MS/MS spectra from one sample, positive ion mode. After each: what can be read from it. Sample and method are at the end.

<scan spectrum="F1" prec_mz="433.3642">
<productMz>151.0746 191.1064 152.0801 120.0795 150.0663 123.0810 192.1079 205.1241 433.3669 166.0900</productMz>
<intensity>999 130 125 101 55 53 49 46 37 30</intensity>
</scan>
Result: Candidate ion formulas, none certain: C28H49O3+ (47% of fragment height). The first would be C28H48O3 as [M+H]+. Under C28H49O3+: fragments: 191.1064 C12H15O2+, 151.0746 C9H11O2+, 123.0810 C8H11O+. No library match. Elutes at 767 s.

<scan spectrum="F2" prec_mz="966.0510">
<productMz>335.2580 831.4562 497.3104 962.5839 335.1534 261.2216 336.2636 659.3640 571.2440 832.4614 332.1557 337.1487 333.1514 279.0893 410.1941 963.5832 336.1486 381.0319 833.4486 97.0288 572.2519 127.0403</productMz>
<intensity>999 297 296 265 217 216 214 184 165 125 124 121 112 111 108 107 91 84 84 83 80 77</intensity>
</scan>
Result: Small ions: 97.0288 C5H5O2+. No formula scored well. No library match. Elutes at 772 s.

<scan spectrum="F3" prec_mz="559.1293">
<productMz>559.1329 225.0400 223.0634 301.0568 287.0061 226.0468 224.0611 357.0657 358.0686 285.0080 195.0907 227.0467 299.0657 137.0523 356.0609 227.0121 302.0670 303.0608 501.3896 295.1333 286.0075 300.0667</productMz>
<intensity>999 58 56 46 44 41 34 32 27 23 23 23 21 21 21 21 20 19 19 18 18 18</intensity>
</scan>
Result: Reads as siloxane background ion. This scan alone may not settle the call. (p = 0.93). Elutes at 729 s.

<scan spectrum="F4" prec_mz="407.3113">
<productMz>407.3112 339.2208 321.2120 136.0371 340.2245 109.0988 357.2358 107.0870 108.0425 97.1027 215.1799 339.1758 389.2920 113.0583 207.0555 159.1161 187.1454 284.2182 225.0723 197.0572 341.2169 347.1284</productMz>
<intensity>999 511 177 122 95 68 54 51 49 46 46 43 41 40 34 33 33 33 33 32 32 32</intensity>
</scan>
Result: Ion formula C23H44NaO4+; adduct and structure open. This ion alone may not settle the call. Elutes at 710 s.

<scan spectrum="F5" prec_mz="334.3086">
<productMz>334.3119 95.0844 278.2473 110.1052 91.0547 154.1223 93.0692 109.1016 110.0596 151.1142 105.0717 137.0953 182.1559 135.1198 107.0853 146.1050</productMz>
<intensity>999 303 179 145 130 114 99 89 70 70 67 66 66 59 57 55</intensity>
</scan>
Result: Precursor loses C4H8 to 278.2473. Small ions: 154.1223 C9H16NO+, 109.1016 C8H13+, 107.0853 C8H11+, 95.0844 C7H11+, 93.0692 C7H9+, 91.0547 C7H7+. No formula scored well. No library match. Elutes at 733 s.

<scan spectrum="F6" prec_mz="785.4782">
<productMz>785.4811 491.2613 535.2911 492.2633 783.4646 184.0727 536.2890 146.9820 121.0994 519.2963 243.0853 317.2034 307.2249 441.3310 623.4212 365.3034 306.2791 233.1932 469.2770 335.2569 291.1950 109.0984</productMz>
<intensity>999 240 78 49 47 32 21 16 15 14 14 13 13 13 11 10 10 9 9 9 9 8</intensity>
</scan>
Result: Tentative composition C43H70NaO11+. This ion alone may not settle the call. (p = 0.66). Elutes at 716 s.
Peak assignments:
  785.4811: precursor
  535.2911: C29H43O9+
  519.2963: C29H43O8+
  441.3310: C27H46NaO3+
  243.0853: C11H15O6+
  184.0727: C9H12O4+•

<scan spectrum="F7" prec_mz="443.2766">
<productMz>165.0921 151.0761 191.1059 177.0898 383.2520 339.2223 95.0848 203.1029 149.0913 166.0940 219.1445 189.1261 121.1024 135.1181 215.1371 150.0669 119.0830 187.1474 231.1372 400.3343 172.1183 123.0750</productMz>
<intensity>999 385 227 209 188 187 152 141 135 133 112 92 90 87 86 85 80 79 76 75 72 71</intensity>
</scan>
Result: Tentative composition C25H40NaO5+. This scan alone may not settle the call. Elutes at 719 s.

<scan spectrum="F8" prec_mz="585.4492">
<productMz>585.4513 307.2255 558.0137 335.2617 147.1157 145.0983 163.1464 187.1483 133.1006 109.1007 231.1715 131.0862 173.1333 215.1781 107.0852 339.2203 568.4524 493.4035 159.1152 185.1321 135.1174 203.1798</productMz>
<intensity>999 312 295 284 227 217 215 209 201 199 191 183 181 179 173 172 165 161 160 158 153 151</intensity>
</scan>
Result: Ion formula C37H61O5+; adduct and structure open. This scan alone may not settle the call. Elutes at 716 s.

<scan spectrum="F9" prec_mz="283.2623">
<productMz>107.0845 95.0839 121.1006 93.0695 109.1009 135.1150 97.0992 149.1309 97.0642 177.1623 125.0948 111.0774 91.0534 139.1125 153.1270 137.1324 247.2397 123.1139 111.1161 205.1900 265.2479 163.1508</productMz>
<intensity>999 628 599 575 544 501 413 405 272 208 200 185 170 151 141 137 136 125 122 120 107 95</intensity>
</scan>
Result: Tentative composition C18H35O2+. This scan alone may not settle the call. (p = 0.80). Elutes at 710 s.
Peak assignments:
  153.1270: C10H17O+
  137.1324: C10H17+
  125.0948: C8H13O+
  121.1006: C9H13+
  111.1161: C8H15+
  109.1009: C8H13+
  107.0845: C8H11+
  97.0642: C6H9O+
  93.0695: C7H9+
  91.0534: C7H7+

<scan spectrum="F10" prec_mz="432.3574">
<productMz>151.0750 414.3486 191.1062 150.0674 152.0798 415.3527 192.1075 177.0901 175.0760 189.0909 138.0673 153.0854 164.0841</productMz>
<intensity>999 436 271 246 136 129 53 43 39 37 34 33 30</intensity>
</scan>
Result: Precursor loses H2O to 414.3486. Candidate ion formulas, none certain: C26H46N3O2+ (73% of fragment height). The first would be C26H45N3O2 as [M+H]+. Under C26H46N3O2+: main product ions: 414.3486 C26H44N3O+, 191.1062 C12H15O2+, 177.0901 C11H13O2+, 151.0750 C9H11O2+. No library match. Elutes at 753 s.

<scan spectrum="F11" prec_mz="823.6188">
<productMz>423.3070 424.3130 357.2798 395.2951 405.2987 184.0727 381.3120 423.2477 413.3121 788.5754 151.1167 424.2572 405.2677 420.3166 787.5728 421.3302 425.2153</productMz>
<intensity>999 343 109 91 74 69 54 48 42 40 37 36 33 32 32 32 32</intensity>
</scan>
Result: Tentative composition C46H88NaO10+. (p = 0.81). Elutes at 763 s.
Peak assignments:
  405.2987: C25H41O4+
  395.2951: C27H39O2+
  357.2798: C24H37O2+

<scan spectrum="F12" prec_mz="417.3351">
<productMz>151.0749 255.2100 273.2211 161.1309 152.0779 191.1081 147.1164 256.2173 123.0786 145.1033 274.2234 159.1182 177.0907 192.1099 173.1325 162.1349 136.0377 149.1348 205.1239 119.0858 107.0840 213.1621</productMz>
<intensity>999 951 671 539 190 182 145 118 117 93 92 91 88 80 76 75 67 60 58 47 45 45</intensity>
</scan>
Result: Tentatively Tigogenin, CC1CCC2(OC1)OC1CC3C4CCC5CC(O)CCC5(C)C4CCC3(C)C1C2C or a related isomer (C27H44O3, [M+H]+). This scan alone may not settle the call. (p = 0.56). Elutes at 758 s.
Peak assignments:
  273.2211: C19H29O+
  256.2173: C19H28+•
  255.2100: C19H27+
  213.1621: C16H21+
  177.0907: C11H13O2+
  173.1325: C13H17+
  151.0749: C9H11O2+
  147.1164: C11H15+
  119.0858: C9H11+
Candidates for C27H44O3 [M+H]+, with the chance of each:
  0.27 Tigogenin, CC1CCC2(OC1)OC1CC3C4CCC5CC(O)CCC5(C)C4CCC3(C)C1C2C
  0.15 CC1CCC2(OC1)OC1CC3C4CCC5CCC(O)CC5(C)C4CCC3(C)C1C2C
  0.05 CC1CCC2(OC1)OC1CC3C4CCC5CCCCC5(C)C4CC(O)C3(C)C1C2C
  0.04 CC1=C(CCC(C)CO)OC2CC3C4CCC5CC(O)CCC5(C)C4CCC3(C)C12
  0.49 not listed

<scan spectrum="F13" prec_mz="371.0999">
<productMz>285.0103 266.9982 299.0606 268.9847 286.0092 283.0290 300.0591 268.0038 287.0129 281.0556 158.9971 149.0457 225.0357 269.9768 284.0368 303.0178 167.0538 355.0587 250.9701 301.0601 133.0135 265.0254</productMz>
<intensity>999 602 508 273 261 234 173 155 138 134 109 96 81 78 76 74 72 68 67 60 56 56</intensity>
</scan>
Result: Reads as siloxane background ion. (p = 0.95). Elutes at 729 s.

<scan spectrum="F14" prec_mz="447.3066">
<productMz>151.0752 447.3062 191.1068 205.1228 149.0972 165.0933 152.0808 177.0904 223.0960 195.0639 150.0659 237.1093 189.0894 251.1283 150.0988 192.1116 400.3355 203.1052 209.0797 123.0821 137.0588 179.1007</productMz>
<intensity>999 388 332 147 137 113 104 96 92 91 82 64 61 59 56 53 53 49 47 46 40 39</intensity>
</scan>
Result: Tentative composition C25H44NaO5+. This ion alone may not settle the call. (p = 0.59). Elutes at 717 s.
Peak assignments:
  447.3062: precursor
  251.1283: C14H19O4+
  237.1093: C11H18NaO4+
  223.0960: C12H15O4+
  209.0797: C11H13O4+
  205.1228: C13H17O2+
  203.1052: C13H15O2+
  195.0639: C10H11O4+
  191.1068: C12H15O2+
  189.0894: C12H13O2+
  177.0904: C11H13O2+
  151.0752: C9H11O2+

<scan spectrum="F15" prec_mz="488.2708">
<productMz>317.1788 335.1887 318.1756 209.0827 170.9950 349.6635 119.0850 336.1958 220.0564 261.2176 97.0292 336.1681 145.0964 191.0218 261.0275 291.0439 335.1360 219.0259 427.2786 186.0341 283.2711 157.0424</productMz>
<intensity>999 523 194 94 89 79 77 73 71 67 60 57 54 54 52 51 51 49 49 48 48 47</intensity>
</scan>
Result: Small ions: 145.0964 C6H13N2O2+, 119.0850 C9H11+. No formula scored well. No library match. Elutes at 773 s.

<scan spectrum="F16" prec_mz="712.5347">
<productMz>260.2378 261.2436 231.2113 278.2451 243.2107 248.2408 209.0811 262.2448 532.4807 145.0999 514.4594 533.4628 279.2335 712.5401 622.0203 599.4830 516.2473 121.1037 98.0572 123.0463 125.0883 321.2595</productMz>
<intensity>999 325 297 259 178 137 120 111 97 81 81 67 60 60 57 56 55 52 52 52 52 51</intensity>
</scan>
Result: Likely formula C40H73NO9 ([M+H]+, ion C40H74NO9+). (p = 0.92). Elutes at 757 s.
Peak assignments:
  712.5401: precursor
  599.4830: C35H67O7+
  514.4594: C34H60NO2+
  260.2378: C18H30N+
  243.2107: C18H27+
  231.2113: C17H27+
  209.0811: C11H13O4+
  145.0999: C11H13+

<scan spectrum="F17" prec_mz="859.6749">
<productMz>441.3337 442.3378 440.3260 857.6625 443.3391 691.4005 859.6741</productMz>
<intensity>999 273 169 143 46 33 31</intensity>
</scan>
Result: Tentative composition C54H92NaO6+. Class: Steroids and steroid derivatives. (p = 0.88). Elutes at 714 s.

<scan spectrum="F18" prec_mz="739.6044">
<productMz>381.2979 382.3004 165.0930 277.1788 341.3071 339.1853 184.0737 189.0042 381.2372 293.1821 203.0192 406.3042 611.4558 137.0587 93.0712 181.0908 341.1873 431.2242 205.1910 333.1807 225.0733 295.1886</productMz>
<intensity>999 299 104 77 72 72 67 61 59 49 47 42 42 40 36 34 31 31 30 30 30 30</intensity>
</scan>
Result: Tentative composition C42H84NaO8+. This scan alone may not settle the call. (p = 0.86). Elutes at 725 s.
Peak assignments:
  277.1788: C17H25O3+

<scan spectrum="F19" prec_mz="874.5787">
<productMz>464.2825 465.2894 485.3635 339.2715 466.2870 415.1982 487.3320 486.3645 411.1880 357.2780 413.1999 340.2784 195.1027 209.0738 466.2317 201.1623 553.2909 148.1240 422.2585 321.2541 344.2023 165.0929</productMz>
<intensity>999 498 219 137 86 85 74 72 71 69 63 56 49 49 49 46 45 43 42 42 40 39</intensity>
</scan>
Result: Tentatively CC(CCC(=O)OC1CCC2(C)C(C1)CC(O)C1C2CCC2(C)C(C(C)CCC(=O)NCCS(=O)(=O)O)CCC12)C1CCC2C3C(O)CC4CC(O)CCC4(C)C3CCC12C or a related isomer (C50H83NO9S, [M+H]+). Class: Steroids and steroid derivatives. (p = 0.52). Elutes at 706 s.
Peak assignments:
  415.1982: C17H35O9S+
  413.1999: C21H33O6S+
  357.2780: C24H37O2+
  344.2023: C21H30NOS+
  339.2715: C21H39OS+
  201.1623: C15H21+
Candidates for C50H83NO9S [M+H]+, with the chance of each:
  0.21 CC(CCC(=O)OC1CCC2(C)C(CCC3C2CC(O)C2(C)C(C(C)CCC(=O)NCCS(=O)(=O)O)CCC32)C1)C1CCC2C3C(O)CC4CC(O)CCC4(C)C3CCC12C
  0.15 CC(CCC(=O)OC1CCC2(C)C(C1)CC(O)C1C2CCC2(C)C(C(C)CCC(=O)NCCS(=O)(=O)O)CCC12)C1CCC2C3C(O)CC4CC(O)CCC4(C)C3CCC12C
  0.04 CC(CCC(=O)OC1CCC2(C)C(CCC3C2CC(O)C2(C)C(C(C)CCC(=O)NCCS(=O)(=O)O)CCC32)C1)C1CCC2C3CCC4CC(O)CCC4(C)C3CC(O)C12C (in silico)
  0.03 CC(CCC(=O)OC1CC2CC(O)CCC2(C)C2CCC3(C)C(C(C)CCC(=O)NCCS(=O)(=O)O)CCC3C12)C1CCC2C3C(O)CC4CC(O)CCC4(C)C3CCC12C
  0.57 not listed

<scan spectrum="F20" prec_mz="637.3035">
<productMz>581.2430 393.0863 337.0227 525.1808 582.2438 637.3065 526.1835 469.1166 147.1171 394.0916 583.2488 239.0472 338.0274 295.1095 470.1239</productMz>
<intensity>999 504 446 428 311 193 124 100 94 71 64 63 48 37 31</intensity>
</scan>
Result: Tentative composition C33H51O8P2+. (p = 0.58). Elutes at 713 s.
Peak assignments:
  637.3065: precursor
  581.2430: C29H43O8P2+ (loss of C4H8)
  525.1808: C25H35O8P2+
  469.1166: C21H27O8P2+
  393.0863: C15H23O8P2+
  337.0227: C11H15O8P2+
  147.1171: C11H15+
Candidates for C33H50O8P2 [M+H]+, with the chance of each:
  0.47 CC(C)(C)c1ccc(OP2(=O)OCC3(CO2)COP(=O)(Oc2ccc(C(C)(C)C)cc2C(C)(C)C)OC3)c(C(C)(C)C)c1
  0.53 not listed

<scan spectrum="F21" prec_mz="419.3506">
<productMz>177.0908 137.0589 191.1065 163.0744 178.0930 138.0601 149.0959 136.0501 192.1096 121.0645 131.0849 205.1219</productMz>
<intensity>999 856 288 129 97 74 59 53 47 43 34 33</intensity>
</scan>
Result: Tentatively Cc1cc(O)cc2c1OC(C)(CCCC(C)CCCC(C)CCCC(C)CO)CC2 or a related isomer (C27H46O3, [M+H]+). Class: Prenol lipids. (p = 0.52). Elutes at 730 s.
Peak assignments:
  191.1065: C12H15O2+
  177.0908: C11H13O2+
  163.0744: C10H11O2+
  149.0959: C10H13O+
  137.0589: C8H9O2+
  121.0645: C8H9O+
Candidates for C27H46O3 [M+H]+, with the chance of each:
  0.49 Cc1cc(O)cc2c1OC(C)(CCCC(C)CCCC(C)CCCC(C)CO)CC2
  0.51 not listed

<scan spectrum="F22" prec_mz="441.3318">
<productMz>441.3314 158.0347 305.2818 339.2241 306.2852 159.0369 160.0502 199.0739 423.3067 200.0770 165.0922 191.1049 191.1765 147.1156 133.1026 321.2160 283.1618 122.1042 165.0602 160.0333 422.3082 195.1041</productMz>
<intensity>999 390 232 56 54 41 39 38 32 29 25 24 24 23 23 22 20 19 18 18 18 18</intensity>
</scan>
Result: Tentative composition C27H46NaO3+. This scan alone may not settle the call. Elutes at 713 s.

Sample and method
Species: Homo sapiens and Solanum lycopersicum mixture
MS platform: maXis
Extract: 70/30 methanol/water, SPE Oasis HLB
Serum percent: 20
Material: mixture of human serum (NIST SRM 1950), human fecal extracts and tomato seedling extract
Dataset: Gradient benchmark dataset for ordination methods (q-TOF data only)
